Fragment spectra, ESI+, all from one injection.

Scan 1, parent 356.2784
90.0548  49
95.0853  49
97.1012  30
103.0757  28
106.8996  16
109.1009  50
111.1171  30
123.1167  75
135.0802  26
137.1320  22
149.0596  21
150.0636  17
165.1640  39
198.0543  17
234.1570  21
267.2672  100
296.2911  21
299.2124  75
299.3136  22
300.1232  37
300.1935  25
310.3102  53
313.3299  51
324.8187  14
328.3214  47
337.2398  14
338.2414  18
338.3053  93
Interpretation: Ion formula probably C20H38NO4+. Observed at 1342 s.

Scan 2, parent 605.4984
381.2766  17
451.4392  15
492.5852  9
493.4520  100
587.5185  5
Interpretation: Likely inorganic or metal-containing ion. A better scan would help confirm this. Observed at 1344 s.

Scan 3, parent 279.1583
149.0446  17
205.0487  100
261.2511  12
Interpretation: The ion is C16H23O4+. A better scan would help confirm this. Much of the strong signal is not assigned to this ion. Observed at 1346 s.

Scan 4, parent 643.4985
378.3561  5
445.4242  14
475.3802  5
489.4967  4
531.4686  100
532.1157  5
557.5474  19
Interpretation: Likely inorganic or metal-containing ion. A better scan would help confirm this. Observed at 1347 s.

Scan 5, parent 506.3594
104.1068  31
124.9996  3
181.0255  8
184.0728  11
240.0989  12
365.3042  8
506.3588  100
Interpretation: Ion C26H53NO6P+, likely [M+H]+ of C26H52NO6P; structure open. Observed at 1349 s.
Peak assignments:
  104.1068: C5H14NO+
  124.9996: C2H6O4P+
  181.0255: C5H10O5P+
  184.0728: C5H15NO4P+
  240.0989: C8H19NO5P+
  365.3042: C23H41O3+
  506.3588: C26H53NO6P+ (precursor)

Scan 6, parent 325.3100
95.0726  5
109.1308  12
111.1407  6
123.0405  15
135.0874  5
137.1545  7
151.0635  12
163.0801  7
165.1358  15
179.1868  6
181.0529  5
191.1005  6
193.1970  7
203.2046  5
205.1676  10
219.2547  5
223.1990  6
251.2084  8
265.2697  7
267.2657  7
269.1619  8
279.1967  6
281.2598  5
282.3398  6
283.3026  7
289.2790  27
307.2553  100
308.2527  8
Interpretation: The ion is C21H41O2+. A better scan would help confirm this. Much of the strong signal is not assigned to this ion. Observed at 1352 s.

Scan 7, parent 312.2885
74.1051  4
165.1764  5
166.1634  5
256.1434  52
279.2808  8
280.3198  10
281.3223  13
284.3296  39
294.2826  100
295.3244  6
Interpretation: Ion formula probably C19H38NO2+. Observed at 1357 s.

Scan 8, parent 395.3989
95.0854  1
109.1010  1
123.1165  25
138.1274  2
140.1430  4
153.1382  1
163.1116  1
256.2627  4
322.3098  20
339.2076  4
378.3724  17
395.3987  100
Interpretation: [M+H]+ of C25H50N2O; a weak lead is N-(2,2,6,6-tetramethylpiperidin-4-yl)hexadecanamide, CCCCCCCCCCCCCCCC(=O)NC1CC(C)(C)NC(C)(C)C1 or something close to it. Observed at 1358 s.
Peak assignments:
  95.0854: C7H11+
  109.1010: C8H13+
  123.1165: C9H15+
  138.1274: C9H16N+
  140.1430: C9H18N+
  153.1382: C9H17N2+
  163.1116: C11H15O+
  256.2627: C16H34NO+
  322.3098: C21H40NO+ (loss of C4H11N)
  378.3724: C25H48NO+ (loss of NH3)
  395.3987: C25H51N2O+ (precursor)
Candidates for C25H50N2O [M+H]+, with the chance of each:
  N-(2,2,6,6-tetramethylpiperidin-4-yl)hexadecanamide, CCCCCCCCCCCCCCCC(=O)NC1CC(C)(C)NC(C)(C)C1 65%
  other 35%

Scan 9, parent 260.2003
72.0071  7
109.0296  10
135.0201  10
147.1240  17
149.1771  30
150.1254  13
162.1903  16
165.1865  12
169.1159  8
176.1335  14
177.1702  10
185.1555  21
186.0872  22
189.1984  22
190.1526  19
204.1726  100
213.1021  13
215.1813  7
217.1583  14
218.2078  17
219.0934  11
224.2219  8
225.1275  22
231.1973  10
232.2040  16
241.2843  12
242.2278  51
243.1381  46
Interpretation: No annotation. Observed at 1360 s.

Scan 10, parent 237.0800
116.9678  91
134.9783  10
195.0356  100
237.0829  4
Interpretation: Likely calcium adduct ion: CaC8H21O3S+. Observed at 1363 s.

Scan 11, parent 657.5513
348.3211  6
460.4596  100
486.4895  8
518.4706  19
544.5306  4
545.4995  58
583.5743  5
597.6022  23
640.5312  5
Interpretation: Likely inorganic or metal-containing ion. A better scan would help confirm this. Observed at 1367 s.

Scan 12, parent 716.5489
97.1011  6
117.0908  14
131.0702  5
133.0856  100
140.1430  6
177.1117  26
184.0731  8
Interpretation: [M+NH4]+ of C36H74O12; a weak lead is CCCCCCCCCCCCCCOCCOCCOCCOCCOCCOCCOCCOCCOCCOCCOCCO or something close to it. Observed at 1373 s.
Peak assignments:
  97.1011: C7H13+
  117.0908: C6H13O2+
  131.0702: C6H11O3+
  133.0856: C6H13O3+
  177.1117: C8H17O4+
Candidates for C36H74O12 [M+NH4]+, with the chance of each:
  CCCCCCCCCCCCCCOCCOCCOCCOCCOCCOCCOCCOCCOCCOCCOCCO 51%
  other 49%

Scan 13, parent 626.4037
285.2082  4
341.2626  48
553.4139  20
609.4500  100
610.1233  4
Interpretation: The ion is C37H56NO7+. A better scan would help confirm this. Much of the strong signal is not assigned to this ion. Observed at 1378 s.

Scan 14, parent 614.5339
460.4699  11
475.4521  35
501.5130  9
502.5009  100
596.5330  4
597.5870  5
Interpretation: Likely inorganic or metal-containing ion. A better scan would help confirm this. Observed at 1380 s.

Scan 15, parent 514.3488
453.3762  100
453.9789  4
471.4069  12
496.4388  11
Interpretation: Ion formula probably C24H53NO8P+. A better scan would help confirm this. Observed at 1386 s.

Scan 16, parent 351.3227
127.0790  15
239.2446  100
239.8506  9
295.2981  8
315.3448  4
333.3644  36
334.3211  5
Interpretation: Ion formula probably C19H39N6+. A better scan would help confirm this. Much of the strong signal is not assigned to this ion. Observed at 1388 s.

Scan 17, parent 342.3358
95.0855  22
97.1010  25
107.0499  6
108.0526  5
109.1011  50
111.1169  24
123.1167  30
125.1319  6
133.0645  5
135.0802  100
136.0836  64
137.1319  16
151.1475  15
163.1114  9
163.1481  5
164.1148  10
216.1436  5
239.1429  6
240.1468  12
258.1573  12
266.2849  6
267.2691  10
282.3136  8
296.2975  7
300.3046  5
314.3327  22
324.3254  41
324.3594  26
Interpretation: Ion C21H44NO2+, likely [M+H]+ of C21H43NO2; structure open. Observed at 1390 s.

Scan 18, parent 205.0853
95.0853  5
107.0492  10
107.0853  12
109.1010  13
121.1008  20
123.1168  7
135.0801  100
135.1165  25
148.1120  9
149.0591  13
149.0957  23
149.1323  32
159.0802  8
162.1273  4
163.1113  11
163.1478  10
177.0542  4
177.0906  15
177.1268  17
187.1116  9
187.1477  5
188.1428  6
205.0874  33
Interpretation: Ion formula probably C12H13O3+. Observed at 1390 s.
Peak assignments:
  107.0492: C7H7O+ (loss of C5H6O2)
  107.0853: C8H11+ (loss of C4H2O3)
  121.1008: C9H13+ (loss of C3O3)
  135.0801: C9H11O+ (loss of C3H2O2)
  149.0591: C9H9O2+ (loss of C3H4O)
  149.0957: C10H13O+ (loss of C2O2)
  159.0802: C11H11O+ (loss of CH2O2)
  177.0542: C10H9O3+ (loss of C2H4)
  177.0906: C11H13O2+ (loss of CO)
  205.0874: C12H13O3+ (precursor)

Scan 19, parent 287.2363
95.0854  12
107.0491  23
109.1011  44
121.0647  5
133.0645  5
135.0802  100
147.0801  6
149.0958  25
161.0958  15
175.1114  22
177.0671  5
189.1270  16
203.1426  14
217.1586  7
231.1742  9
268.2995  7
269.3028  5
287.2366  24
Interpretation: Ion C20H31O+, likely [M+H]+ of C20H30O; structure open. Observed at 1395 s.
Peak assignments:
  95.0854: C7H11+
  107.0491: C7H7O+
  109.1011: C8H13+
  121.0647: C8H9O+
  133.0645: C9H9O+
  135.0802: C9H11O+
  147.0801: C10H11O+
  149.0958: C10H13O+
  161.0958: C11H13O+
  175.1114: C12H15O+
  189.1270: C13H17O+ (loss of C7H14)
  203.1426: C14H19O+ (loss of C6H12)
  217.1586: C15H21O+ (loss of C5H10)
  231.1742: C16H23O+ (loss of C4H8)
  287.2366: C20H31O+ (precursor)

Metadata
Source: Homo sapiens
MS platform: LTQ Orbitrap Velos
Method: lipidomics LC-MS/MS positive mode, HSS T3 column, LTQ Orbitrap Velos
Treatment: mock infection
Time: 0 h
Material: primary human airway epithelial cells
Study: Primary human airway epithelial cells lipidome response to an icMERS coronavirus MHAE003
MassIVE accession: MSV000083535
